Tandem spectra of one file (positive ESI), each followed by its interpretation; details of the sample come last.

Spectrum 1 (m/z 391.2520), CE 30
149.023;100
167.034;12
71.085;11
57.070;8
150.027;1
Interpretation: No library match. No confident formula. Low-mass fragments fit 71.085 C5H11+, 57.070 C4H9+. The spectrum may be mixed. tR 818 s.

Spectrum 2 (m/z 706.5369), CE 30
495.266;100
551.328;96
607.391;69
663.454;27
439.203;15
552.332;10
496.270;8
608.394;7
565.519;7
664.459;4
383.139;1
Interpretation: Best ion formula, uncertain: C38H77NO8P+. Some main peaks are unassigned, so the spectrum may be mixed. The spectrum may be mixed. tR 850 s.

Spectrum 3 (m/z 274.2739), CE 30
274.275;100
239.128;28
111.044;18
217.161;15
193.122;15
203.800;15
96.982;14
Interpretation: Best ion formula, uncertain: C16H36NO2+. The spectrum may be mixed. tR 841 s.

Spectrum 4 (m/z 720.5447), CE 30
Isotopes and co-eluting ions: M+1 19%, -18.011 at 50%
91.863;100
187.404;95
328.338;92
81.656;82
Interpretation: Best ion formula, uncertain: C39H77NO8P+. What was isolated is the M+2 isotope of that ion. tR 847 s.

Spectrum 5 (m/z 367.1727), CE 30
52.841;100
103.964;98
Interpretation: Composition C17H28NaO7+; not identified further. This ion alone may not settle the call. Some main peaks are unassigned, so the spectrum may be mixed. The spectrum may be mixed. tR 810 s.

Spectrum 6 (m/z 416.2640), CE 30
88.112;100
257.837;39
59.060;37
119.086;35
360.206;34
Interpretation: Best ion formula, uncertain: C21H38NO7+. The spectrum may be mixed. tR 830 s.
Peak formulas, by exact mass: 119.086 = C9H11+; 88.112 = C5H14N+

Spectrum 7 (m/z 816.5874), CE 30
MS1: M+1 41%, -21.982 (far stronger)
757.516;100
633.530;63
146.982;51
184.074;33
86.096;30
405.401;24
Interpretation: Best ion formula, uncertain: C46H84NNaO7P+. tR 812 s.

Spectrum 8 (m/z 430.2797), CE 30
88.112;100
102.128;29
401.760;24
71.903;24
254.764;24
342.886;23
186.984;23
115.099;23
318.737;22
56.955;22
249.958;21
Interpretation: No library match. No confident formula. Low-mass fragments fit 102.128 C6H16N+, 88.112 C5H14N+. The spectrum may be mixed. tR 813 s.

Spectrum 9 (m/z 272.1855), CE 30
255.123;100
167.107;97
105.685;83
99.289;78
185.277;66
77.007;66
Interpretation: Best ion formula, uncertain: C14H26NO4+. This scan alone may not settle the call. Some main peaks are unassigned, so the spectrum may be mixed. The spectrum may be mixed. tR 807 s.

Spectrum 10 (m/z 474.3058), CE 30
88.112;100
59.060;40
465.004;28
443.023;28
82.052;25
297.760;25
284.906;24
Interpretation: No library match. No confident formula. Low-mass fragments fit 88.112 C5H14N+, 59.060 C2H7N2+. The spectrum may be mixed. tR 769 s.

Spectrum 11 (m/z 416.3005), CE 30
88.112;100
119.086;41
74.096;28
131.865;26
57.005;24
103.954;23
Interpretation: Best ion formula, uncertain: C22H42NO6+. The spectrum may be mixed. tR 766 s.
Peak formulas, by exact mass: 119.086 = C9H11+; 88.112 = C5H14N+; 74.096 = C4H12N+

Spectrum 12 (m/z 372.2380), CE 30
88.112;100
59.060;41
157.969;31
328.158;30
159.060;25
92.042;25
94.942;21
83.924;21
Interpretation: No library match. No confident formula. Low-mass fragments fit 88.112 C5H14N+, 59.060 C2H7N2+. The spectrum may be mixed. tR 804 s.

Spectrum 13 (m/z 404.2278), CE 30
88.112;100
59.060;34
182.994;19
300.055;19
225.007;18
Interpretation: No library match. No confident formula. Low-mass fragments fit 88.112 C5H14N+, 59.060 C2H7N2+. The spectrum may be mixed. tR 768 s.

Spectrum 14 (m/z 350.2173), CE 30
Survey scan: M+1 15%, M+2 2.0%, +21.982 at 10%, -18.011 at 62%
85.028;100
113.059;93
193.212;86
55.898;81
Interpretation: Best ion formula, uncertain: C16H32NO7+. tR 805 s.
Peak formulas, by exact mass: 113.059 = C6H9O2+; 85.028 = C4H5O2+

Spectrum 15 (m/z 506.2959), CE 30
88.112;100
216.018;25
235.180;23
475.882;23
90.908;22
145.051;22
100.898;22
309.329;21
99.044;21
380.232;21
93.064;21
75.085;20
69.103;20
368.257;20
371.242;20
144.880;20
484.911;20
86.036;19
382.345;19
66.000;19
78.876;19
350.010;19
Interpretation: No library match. No confident formula. Low-mass fragments fit 145.051 C7H5N4+, 99.044 C5H7O2+, 88.112 C5H14N+. The spectrum may be mixed. tR 812 s.

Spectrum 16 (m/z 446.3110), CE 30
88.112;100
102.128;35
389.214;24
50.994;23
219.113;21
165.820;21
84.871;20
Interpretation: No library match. Candidate ion formulas, none certain: C23H44NO7+ (score 0.25, explains 41%). Low-mass fragments fit 102.128 C6H16N+, 88.112 C5H14N+. The spectrum may be mixed. tR 764 s.

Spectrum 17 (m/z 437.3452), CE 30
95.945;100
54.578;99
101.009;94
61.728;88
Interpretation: Best ion formula, uncertain: C26H46NO4+. What was isolated is the M+1 isotope of that ion. tR 741 s.

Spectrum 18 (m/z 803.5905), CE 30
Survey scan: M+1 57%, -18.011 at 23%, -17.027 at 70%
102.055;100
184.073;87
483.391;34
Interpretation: Best ion formula, uncertain: C43H84N2O9P+. tR 779 s.
Peak formulas, by exact mass: 483.391 = C24H56N2O5P+; 184.073 = C5H15NO4P+; 102.055 = C4H8NO2+

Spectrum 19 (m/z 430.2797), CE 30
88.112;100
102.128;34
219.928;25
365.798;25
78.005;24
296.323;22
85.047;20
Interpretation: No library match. No confident formula. Low-mass fragments fit 102.128 C6H16N+, 88.112 C5H14N+. The spectrum may be mixed. tR 779 s.

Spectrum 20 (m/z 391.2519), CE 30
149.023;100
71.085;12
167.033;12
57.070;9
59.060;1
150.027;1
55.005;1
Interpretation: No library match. No confident formula. Low-mass fragments fit 71.085 C5H11+, 57.070 C4H9+. The spectrum may be mixed. tR 772 s.

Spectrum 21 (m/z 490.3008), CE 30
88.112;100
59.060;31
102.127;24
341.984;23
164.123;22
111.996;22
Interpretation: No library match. No confident formula. Low-mass fragments fit 102.127 C6H16N+, 88.112 C5H14N+, 59.060 C2H7N2+. The spectrum may be mixed. tR 818 s.

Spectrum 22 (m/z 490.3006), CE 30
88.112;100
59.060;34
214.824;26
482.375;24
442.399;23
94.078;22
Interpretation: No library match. No confident formula. Low-mass fragments fit 88.112 C5H14N+, 59.060 C2H7N2+. The spectrum may be mixed. tR 760 s.

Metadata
Source: Caenorhabditis elegans
Acquired on: Thermo Orbitrap ID-X Tribrid
Medium: NGM plates with OP50, 51 mM NaCl
Material: whole worms (day 1 adults)
Genotype: osm-8(dr170) mutant
Method: positive mode lipidomics, C18
Time: day 1 adult
Sample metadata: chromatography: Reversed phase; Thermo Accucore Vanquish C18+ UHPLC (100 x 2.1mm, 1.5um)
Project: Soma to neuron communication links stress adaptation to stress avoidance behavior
